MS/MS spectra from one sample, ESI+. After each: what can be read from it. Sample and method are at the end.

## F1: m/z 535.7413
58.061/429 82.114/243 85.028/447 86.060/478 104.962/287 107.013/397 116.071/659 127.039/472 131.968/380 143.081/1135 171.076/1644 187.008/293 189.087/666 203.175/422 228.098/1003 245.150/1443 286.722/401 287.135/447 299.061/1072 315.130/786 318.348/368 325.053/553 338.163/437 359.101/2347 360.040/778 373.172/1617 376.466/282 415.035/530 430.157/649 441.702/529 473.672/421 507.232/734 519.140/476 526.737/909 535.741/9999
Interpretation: Fragments with one fitting formula: 171.076 C7H11N2O3+, 143.081 C6H11N2O2+, 127.039 C6H7O3+, 116.071 C5H10NO2+, 86.060 C4H8NO+, 85.028 C4H5O2+. CE 20.

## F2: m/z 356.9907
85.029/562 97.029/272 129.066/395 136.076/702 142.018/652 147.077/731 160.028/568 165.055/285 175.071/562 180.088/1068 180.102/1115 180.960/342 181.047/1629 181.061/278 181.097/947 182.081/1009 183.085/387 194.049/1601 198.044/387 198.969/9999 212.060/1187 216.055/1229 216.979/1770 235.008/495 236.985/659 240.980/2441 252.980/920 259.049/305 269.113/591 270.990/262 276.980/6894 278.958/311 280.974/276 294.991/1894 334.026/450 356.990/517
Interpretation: Fragments with one fitting formula: 147.077 C5H11N2O3+, 136.076 C8H10NO+, 85.029 C4H5O2+. Candidate ion formulas, none certain: C11H12NaO8P2+ 0.20; C13H12Cl2NaO6+ 0.14. CE 25.

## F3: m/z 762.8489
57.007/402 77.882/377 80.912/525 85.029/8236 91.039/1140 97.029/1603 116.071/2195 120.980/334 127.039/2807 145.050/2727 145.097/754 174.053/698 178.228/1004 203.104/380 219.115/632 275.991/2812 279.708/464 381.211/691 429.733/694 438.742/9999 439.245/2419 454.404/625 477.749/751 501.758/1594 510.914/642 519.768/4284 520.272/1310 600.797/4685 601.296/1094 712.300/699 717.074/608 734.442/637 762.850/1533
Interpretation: Mass differences fit C6H10O5 to 600.797, C12H20O10 to 438.742. Fragments with one fitting formula: 145.097 C6H13N2O2+, 145.050 C6H9O4+, 127.039 C6H7O3+, 116.071 C5H10NO2+, 97.029 C5H5O2+, 91.039 C3H7O3+, 85.029 C4H5O2+. CE 20.

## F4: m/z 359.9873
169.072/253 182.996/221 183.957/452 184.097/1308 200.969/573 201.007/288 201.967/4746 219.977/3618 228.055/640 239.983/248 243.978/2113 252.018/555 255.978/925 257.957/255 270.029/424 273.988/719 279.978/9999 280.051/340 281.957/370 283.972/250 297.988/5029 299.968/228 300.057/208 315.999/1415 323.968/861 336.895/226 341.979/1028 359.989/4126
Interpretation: Likely inorganic or metal-containing ion. (p = 0.65). CE 20.

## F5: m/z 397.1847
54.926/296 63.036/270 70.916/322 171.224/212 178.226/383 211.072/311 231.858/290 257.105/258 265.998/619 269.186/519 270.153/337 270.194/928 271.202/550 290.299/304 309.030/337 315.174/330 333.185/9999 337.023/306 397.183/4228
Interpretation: Best ion formula, uncertain: C16H33N2O5S2+. (p = 0.75). CE 20.
Annotated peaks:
  397.183 = C16H33N2O5S2+ precursor
  333.185 = C15H29N2O4S+
  271.202 = C14H27N2O3+
  269.186 = C14H25N2O3+

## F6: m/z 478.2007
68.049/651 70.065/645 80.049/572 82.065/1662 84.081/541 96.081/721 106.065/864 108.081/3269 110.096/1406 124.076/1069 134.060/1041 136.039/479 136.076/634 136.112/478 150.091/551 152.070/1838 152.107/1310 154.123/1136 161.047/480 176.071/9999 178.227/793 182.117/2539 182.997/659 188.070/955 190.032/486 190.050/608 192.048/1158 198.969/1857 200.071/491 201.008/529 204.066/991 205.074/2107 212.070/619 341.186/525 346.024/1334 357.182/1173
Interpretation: Fragments with one fitting formula: 154.123 C9H16NO+, 152.107 C9H14NO+, 152.070 C8H10NO2+, 150.091 C9H12NO+, 136.076 C8H10NO+, 134.060 C8H8NO+, 124.076 C7H10NO+, 110.096 C7H12N+, 108.081 C7H10N+, 106.065 C7H8N+, 96.081 C6H10N+, 84.081 C5H10N+, 82.065 C5H8N+, 80.049 C5H6N+, 70.065 C4H8N+, 68.049 C4H6N+. Candidate ion formulas, none certain: C23H32N3O6S+ 0.25. CE 60.

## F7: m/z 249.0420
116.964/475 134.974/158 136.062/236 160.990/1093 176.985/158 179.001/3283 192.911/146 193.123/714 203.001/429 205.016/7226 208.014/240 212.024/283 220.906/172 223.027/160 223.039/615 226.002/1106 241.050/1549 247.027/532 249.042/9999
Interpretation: Reads as iron adduct ion (FeC8H17O5+). (p = 0.78). CE 20.

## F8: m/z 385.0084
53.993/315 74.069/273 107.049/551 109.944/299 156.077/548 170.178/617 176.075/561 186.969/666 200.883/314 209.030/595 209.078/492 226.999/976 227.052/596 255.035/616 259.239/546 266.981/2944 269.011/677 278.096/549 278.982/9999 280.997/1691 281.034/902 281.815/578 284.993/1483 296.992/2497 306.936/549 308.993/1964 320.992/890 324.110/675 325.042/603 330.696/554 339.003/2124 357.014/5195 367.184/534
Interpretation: Mass differences fit CO to 357.014, CH2O2 to 339.003. Fragments with one fitting formula: 156.077 C6H10N3O2+, 107.049 C7H7O+. Candidate ion formulas, none certain: C15H14ClN2O4S2+ 0.47. CE 20.

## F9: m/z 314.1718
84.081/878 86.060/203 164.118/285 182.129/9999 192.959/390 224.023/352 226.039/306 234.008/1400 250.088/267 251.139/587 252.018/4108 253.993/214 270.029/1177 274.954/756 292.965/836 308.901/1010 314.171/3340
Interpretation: Mass differences fit C5H8O4 to 182.129. Fragments with one fitting formula: 84.081 C5H10N+. CE 20.

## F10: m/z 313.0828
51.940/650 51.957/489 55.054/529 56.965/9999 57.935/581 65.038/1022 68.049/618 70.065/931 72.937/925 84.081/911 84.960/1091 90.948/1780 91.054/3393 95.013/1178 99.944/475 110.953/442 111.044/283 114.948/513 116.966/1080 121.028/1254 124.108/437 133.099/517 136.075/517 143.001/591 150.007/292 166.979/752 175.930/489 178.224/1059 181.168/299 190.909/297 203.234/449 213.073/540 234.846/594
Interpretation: Ion formula C11H18N2NaO5S+; adduct and structure open. This scan alone may not settle the call. Much of the strong signal is not assigned to this ion. CE 80.

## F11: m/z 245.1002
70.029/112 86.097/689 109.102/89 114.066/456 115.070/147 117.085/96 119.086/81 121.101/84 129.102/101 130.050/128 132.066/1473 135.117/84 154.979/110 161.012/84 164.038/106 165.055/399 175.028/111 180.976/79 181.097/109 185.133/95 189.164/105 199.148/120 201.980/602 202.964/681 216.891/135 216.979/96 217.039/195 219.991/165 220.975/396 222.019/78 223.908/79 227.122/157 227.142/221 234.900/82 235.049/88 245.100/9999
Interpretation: Fragments with one fitting formula: 129.102 C6H13N2O+, 121.101 C9H13+, 119.086 C9H11+, 114.066 C4H8N3O+, 86.097 C5H12N+, 70.029 C3H4NO+. Possible markers: 86.097 (leucine or isoleucine immonium). CE 20.

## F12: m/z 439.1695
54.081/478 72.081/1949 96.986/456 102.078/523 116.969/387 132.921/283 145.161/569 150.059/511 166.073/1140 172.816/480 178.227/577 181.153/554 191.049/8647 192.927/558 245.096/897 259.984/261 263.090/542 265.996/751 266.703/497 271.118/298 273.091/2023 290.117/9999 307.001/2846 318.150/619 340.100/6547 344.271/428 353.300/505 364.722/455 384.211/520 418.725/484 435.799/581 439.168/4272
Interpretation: Fragments with one fitting formula: 166.073 C6H8N5O+, 72.081 C4H10N+. Candidate ion formulas, none certain: C24H27N2O4S+ 0.17. CE 20.

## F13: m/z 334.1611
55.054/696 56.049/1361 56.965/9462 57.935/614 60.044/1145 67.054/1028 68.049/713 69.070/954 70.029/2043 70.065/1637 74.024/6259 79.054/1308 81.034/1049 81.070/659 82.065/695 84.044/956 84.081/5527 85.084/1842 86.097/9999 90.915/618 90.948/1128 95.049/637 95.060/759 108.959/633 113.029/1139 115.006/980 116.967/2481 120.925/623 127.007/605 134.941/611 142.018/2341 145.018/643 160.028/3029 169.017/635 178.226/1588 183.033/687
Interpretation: Likely formula C13H23N3O7 ([M+H]+, ion C13H24N3O7+). This scan alone may not settle the call. (p = 0.75). CE 80.
Possible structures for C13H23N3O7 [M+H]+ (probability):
  Ile-Asp-Ser, CCC(C)C(N)C(=O)NC(CC(=O)O)C(=O)NC(CO)C(=O)O 9%
  Leu-Asp-Ser, CC(C)CC(N)C(=O)NC(CC(=O)O)C(=O)NC(CO)C(=O)O 8%
  Asp-Ile-Ser, CCC(C)C(NC(=O)C(N)CC(=O)O)C(=O)NC(CO)C(=O)O 5%
  Asp-Leu-Ser, CC(C)CC(NC(=O)C(N)CC(=O)O)C(=O)NC(CO)C(=O)O 4%
  something else 74%
Annotated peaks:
  95.060 = C5H7N2+
  95.049 = C6H7O+
  86.097 = C5H12N+
  84.081 = C5H10N+
  84.044 = C4H6NO+
  82.065 = C5H8N+
  81.070 = C6H9+
  81.034 = C5H5O+
  79.054 = C6H7+
  74.024 = C2H4NO2+
  70.065 = C4H8N+
  70.029 = C3H4NO+
  69.070 = C5H9+
  68.049 = C4H6N+
  67.054 = C5H7+
  60.044 = C2H6NO+
  56.049 = C3H6N+
  55.054 = C4H7+

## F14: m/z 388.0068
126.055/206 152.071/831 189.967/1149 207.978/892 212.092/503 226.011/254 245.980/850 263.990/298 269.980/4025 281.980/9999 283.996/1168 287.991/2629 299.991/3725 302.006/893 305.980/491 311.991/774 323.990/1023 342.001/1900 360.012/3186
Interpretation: Mass differences fit CO to 360.012, CH2O2 to 342.001, CH2O2 + H2O to 323.990. Fragments with one fitting formula: 152.071 C8H10NO2+. CE 25.

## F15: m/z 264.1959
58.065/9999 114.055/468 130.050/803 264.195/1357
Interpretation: [M+H]+ of C16H25NO2; best candidate, uncertain: Tramadol, COc1cccc(C2(O)CCCCC2CN(C)C)c1. (p = 0.52). CE 20.
Possible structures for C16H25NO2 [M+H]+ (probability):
  Tramadol, COc1cccc(C2(O)CCCCC2CN(C)C)c1 52%
  Desvenlafaxine, CN(C)CC(c1ccc(O)cc1)C1(O)CCCCC1 11%
  CC1CCCC(CN(C)C)C1(O)c1cccc(O)c1 6%
  CC1CCC(CN(C)C)C(O)(c2cccc(O)c2)C1 3%
  something else 28%
Annotated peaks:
  264.195 = C16H26NO2+ precursor
  114.055 = C5H8NO2+
  58.065 = C3H8N+

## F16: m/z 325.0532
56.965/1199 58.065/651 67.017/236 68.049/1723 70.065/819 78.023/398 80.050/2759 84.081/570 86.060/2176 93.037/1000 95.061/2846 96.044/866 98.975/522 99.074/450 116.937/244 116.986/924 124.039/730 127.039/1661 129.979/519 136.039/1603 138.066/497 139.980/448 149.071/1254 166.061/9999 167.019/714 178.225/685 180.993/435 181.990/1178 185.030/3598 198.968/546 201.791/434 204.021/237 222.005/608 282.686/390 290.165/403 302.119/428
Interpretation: Ion formula C12H14NaO9+; adduct and structure open. This scan alone may not settle the call. Much of the strong signal is not assigned to this ion. CE 60.

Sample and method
Species named by the depositors: Homo sapiens
Title: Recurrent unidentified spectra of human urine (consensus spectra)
